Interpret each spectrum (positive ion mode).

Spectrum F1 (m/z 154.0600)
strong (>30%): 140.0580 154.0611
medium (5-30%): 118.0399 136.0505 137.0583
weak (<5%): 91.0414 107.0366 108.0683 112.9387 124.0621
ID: Likely formula C6H7N3O2 ([M+H]+, ion C6H8N3O2+). Observed at 9 s.

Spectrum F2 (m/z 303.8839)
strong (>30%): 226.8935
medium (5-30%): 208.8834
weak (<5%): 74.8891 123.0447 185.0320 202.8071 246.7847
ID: Reads as inorganic or metal-containing ion. (p = 0.65). Observed at 35 s.

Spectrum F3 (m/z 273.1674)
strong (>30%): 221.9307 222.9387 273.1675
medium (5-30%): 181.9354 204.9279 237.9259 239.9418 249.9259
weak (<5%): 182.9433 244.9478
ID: Reads as inorganic or metal-containing ion. (p = 0.80). Observed at 38 s.

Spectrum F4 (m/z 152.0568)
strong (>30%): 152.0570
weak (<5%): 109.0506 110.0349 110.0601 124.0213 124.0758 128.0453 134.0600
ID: Composition C5H6N5O+; not identified further. Observed at 61 s.

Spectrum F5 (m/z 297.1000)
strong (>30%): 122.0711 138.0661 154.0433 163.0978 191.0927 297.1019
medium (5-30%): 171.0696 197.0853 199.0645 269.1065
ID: Low-mass fragments fit 163.0978 C8H11N4+, 138.0661 C6H8N3O+, 122.0711 C6H8N3+. Observed at 82 s.

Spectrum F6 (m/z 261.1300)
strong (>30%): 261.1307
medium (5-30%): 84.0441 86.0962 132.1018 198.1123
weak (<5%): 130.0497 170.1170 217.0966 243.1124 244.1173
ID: Low-mass fragments fit 86.0962 C5H12N+, 84.0441 C4H6NO+. Commonly read as 86.0962 (leucine or isoleucine immonium), 84.0441 (glutamate or glutamine fragment), though other structures fit. Observed at 94 s.

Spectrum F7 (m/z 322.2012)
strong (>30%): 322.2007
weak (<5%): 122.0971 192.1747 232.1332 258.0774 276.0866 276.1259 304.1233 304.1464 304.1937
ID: Best ion formula, uncertain: C18H28NO4+. Observed at 100 s.

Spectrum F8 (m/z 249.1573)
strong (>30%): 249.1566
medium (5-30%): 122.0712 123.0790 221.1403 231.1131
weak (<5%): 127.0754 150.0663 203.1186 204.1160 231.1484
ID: Composition C12H22N2NaO2+; not identified further. Another ion of the same compound would help confirm this. Observed at 117 s.

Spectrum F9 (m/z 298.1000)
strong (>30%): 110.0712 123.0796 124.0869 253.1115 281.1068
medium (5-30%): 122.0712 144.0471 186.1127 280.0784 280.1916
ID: Low-mass fragments fit 124.0869 C6H10N3+, 122.0712 C6H8N3+, 110.0712 C5H8N3+. Commonly read as 110.0712 (histidine immonium), though other structures fit. Observed at 119 s.

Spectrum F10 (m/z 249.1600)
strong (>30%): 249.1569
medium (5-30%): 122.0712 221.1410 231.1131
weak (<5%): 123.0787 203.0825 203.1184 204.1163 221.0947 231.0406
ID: Not annotated. Observed at 140 s.

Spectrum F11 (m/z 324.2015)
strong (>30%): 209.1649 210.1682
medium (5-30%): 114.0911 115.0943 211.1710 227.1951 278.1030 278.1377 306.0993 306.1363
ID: Low-mass fragments fit 114.0911 C6H12NO+. Observed at 295 s.

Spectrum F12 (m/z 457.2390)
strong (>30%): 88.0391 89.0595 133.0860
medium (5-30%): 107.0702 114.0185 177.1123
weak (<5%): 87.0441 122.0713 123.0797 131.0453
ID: Low-mass fragments fit 133.0860 C6H13O3+, 114.0185 C4H4NO3+, 107.0702 C4H11O3+, 89.0595 C4H9O2+, 88.0391 C3H6NO2+. Commonly read as 133.0860 (polyethylene glycol unit), 89.0595 (polyethylene glycol unit), though other structures fit. Formula candidates: C18H37N2O11+ (73% of fragment height). Observed at 354 s.

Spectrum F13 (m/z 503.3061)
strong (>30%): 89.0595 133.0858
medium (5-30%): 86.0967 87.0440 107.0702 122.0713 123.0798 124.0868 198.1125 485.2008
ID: [M+H]+ of C22H46O12, probably undecaethylene glycol, OCCOCCOCCOCCOCCOCCOCCOCCOCCOCCOCCO. Class: Organooxygen compounds. (p = 0.84). Observed at 393 s.
Ranked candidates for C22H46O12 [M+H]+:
undecaethylene glycol, OCCOCCOCCOCCOCCOCCOCCOCCOCCOCCOCCO: 0.84
none of these: 0.16
Peak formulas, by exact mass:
87.0440 = C4H7O2+
89.0595 = C4H9O2+
107.0702 = C4H11O3+
123.0798 = C8H11O+
133.0858 = C6H13O3+

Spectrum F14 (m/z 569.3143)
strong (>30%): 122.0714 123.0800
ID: Composition C24H50NaO13+; not identified further. Another ion of the same compound would help confirm this. Observed at 397 s.

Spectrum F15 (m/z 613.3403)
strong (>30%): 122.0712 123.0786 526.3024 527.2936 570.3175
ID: Composition C26H54NaO14+; not identified further. Another ion of the same compound would help confirm this. Observed at 425 s.

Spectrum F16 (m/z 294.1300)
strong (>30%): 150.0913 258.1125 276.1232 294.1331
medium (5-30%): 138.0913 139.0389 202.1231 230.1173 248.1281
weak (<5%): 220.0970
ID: Low-mass fragments fit 150.0913 C9H12NO+, 139.0389 C7H7O3+, 138.0913 C8H12NO+. Observed at 445 s.

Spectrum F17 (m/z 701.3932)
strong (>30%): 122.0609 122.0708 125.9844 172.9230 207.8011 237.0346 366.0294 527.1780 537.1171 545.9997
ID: Composition C30H62NaO16+; not identified further. Another ion of the same compound would help confirm this. Observed at 468 s.

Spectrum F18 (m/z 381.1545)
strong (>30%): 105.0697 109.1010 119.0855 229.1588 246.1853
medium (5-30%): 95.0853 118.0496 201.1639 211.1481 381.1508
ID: Likely formula C19H24O8 ([M+H]+, ion C19H25O8+). (p = 0.87). Observed at 470 s.
Peak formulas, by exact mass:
95.0853 = C7H11+
105.0697 = C8H9+
109.1010 = C8H13+
119.0855 = C9H11+
201.1639 = C15H21+
211.1481 = C16H19+
229.1588 = C16H21O+
381.1508 = precursor

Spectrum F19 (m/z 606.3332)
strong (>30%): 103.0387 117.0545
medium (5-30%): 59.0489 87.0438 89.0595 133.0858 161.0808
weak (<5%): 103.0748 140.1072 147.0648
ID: [M+NH4]+ of C25H48O15, probably COC(=O)COCCOCCOCCOCCOCCOCCOCCOCCOCCOCCOCC(=O)O. Class: Carboxylic acids and derivatives. (p = 0.71). Observed at 498 s.
Ranked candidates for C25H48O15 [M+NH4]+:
COC(=O)COCCOCCOCCOCCOCCOCCOCCOCCOCCOCCOCC(=O)O: 0.71
none of these: 0.29
Peak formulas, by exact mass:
59.0489 = C3H7O+
87.0438 = C4H7O2+
89.0595 = C4H9O2+
103.0387 = C4H7O3+
117.0545 = C5H9O3+
133.0858 = C6H13O3+
161.0808 = C7H13O4+

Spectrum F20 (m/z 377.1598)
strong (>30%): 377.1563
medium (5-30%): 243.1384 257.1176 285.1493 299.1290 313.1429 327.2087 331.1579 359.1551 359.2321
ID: Neutral losses: CH2O2 + H2O to 313.1429. Observed at 524 s.

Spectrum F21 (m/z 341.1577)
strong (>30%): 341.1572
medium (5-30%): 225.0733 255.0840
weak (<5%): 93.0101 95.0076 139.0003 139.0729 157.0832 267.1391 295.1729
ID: Likely formula C15H26O7 ([M+Na]+, ion C15H26NaO7+). This scan alone may not settle the call. (p = 0.89). Observed at 548 s.
Peak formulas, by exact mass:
139.0003 = C4H4NaO4+
139.0729 = C6H12NaO2+
157.0832 = C6H14NaO3+
225.0733 = C9H14NaO5+
255.0840 = C10H16NaO6+
341.1572 = precursor

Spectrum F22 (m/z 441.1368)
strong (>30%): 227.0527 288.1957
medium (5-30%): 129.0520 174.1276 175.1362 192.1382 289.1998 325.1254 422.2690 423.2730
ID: Likely formula C18H26O11 ([M+Na]+, ion C18H26NaO11+). Class: Carboxylic acids and derivatives. This scan alone may not settle the call. (p = 0.92). Observed at 562 s.
Peak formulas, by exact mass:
129.0520 = C4H10NaO3+
227.0527 = C8H12NaO6+
325.1254 = C14H22NaO7+

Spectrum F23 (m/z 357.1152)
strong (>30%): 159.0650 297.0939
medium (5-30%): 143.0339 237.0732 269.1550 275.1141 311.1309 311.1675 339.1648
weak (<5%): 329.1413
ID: Best ion formula, uncertain: C14H22NaO9+. This scan alone may not settle the call. (p = 0.79). Observed at 575 s.
Ranked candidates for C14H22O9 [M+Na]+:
[2-acetyloxy-3-(2,3-diacetyloxypropoxy)propyl] acetate, CC(=O)OCC(COCC(COC(C)=O)OC(C)=O)OC(C)=O: 0.07
CC(=O)OCC(COC(C)=O)OC(COC(C)=O)COC(C)=O: 0.03
CC(=O)OCC(COC(C)=O)OCC(COC(C)=O)OC(C)=O: 0.03
none of these: 0.87
Peak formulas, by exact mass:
143.0339 = C6H7O4+
159.0650 = C7H11O4+
237.0732 = C10H14NaO5+
297.0939 = C12H18NaO7+

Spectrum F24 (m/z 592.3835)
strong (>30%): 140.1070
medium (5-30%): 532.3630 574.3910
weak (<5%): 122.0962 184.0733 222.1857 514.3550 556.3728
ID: Best ion formula, uncertain: C33H54NO8+. This scan alone may not settle the call. (p = 0.89). Observed at 582 s.
Peak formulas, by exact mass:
140.1070 = C8H14NO+
532.3630 = C31H50NO6+

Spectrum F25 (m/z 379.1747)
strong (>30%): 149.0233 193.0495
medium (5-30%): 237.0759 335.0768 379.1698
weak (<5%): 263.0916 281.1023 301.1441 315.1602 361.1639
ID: Likely formula C20H26O7 ([M+H]+, ion C20H27O7+). (p = 0.74). Observed at 585 s.
Peak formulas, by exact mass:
149.0233 = C8H5O3+
193.0495 = C10H9O4+
237.0759 = C12H13O5+
281.1023 = C14H17O6+
361.1639 = C20H25O6+

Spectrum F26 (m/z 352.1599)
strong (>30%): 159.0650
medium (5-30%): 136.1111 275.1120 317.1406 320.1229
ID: Best ion formula, uncertain: C14H26NO9+. Class: Carboxylic acids and derivatives. (p = 0.89). Observed at 591 s.
Peak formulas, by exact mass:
136.1111 = C9H14N+
159.0650 = C7H11O4+
275.1120 = C12H19O7+

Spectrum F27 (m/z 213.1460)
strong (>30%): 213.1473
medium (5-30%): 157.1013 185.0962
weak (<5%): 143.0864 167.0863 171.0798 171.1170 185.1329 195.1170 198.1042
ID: Unassigned. Observed at 632 s.

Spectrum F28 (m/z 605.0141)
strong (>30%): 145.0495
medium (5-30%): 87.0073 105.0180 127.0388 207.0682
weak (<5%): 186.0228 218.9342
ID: Low-mass fragments fit 145.0495 C6H9O4+, 127.0388 C6H7O3+, 105.0180 C3H5O4+, 87.0073 C3H3O3+. Observed at 686 s.

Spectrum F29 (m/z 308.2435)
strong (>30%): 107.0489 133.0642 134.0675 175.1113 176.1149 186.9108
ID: Best ion formula, uncertain: C15H34NO5+. Another ion of the same compound would help confirm this. Observed at 700 s.

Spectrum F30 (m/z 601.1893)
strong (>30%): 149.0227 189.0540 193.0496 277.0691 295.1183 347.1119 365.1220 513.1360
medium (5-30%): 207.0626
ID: Best ion formula, uncertain: C28H34NaO13+. (p = 0.69). Observed at 724 s.
Ranked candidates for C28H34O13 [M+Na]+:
O=C(OCCOCCO)c1ccc(C(=O)OCCOCCOC(=O)c2ccc(C(=O)OCCOCCO)cc2)cc1 (in silico): 0.09
O=C(OCCOCCO)c1ccccc1C(=O)OCCOCCOC(=O)c1ccccc1C(=O)OCCOCCO: 0.05
none of these: 0.86
Peak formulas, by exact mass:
149.0227 = C8H5O3+
189.0540 = C11H9O3+
193.0496 = C10H9O4+
207.0626 = C9H12NaO4+
277.0691 = C12H14NaO6+
295.1183 = C15H19O6+
347.1119 = C18H19O7+
365.1220 = C18H21O8+
513.1360 = C24H26NaO11+

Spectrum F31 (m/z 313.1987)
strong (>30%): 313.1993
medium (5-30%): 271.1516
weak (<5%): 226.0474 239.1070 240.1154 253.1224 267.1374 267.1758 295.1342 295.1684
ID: Neutral losses: C3H6 to 271.1516. Observed at 744 s.

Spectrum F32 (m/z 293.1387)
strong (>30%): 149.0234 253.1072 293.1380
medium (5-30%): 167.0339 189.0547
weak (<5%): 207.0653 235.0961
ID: Best ion formula, uncertain: C16H21O5+. (p = 0.78). Observed at 762 s.
Peak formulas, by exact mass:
149.0234 = C8H5O3+
167.0339 = C8H7O4+
189.0547 = C11H9O3+
253.1072 = C13H17O5+
293.1380 = precursor

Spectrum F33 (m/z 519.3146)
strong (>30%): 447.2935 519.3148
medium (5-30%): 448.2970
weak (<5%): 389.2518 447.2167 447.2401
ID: Likely formula C24H48O10 ([M+Na]+, ion C24H48NaO10+). Class: Carboxylic acids and derivatives. (p = 0.85). Observed at 785 s.
Ranked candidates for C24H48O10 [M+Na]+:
CC(O)COC(C)COC(C)COC(C)COC(C)COC(C)COC(C)COCCC(=O)O: 0.22
CC(O)COC(C)COC(C)COC(C)COC(C)COC(C)COC(C)COC(C)C(=O)O (in silico): 0.04
CCCCCCCOCCOCCOCCOCCOCCOCCOCCOCCC(=O)O: 0.03
CC(CO)OCC(C)OCC(C)OCC(C)OCC(C)OCC(C)OCC(C)OCCC(=O)O (in silico): 0.03
none of these: 0.68
Peak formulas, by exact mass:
447.2935 = C21H44NaO8+
519.3148 = precursor

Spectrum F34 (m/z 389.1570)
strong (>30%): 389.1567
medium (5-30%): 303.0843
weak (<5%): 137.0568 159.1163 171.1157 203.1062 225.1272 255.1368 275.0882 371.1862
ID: Best ion formula, uncertain: C19H26NaO7+. (p = 0.84). Observed at 827 s.
Peak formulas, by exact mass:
137.0568 = C6H10NaO2+
159.1163 = C12H15+
203.1062 = C13H15O2+
225.1272 = C16H17O+
255.1368 = C17H19O2+
275.0882 = C13H16NaO5+
303.0843 = C14H16NaO6+
389.1567 = precursor

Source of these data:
Source given for the study: environmental samples
Instrument: Q Exactive
Preparation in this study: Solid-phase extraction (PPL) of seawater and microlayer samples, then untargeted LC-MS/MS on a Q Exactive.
Extract: solid-phase extraction (PPL)
Setting: seaspray mesocosm
Material: total organic matter
Study: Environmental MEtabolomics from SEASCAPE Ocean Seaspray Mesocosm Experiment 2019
Keywords: Environmental Metabolomics, Seaspray Aerosol, DOM, Dissolved Organic Matter, Exometabolome
Accession: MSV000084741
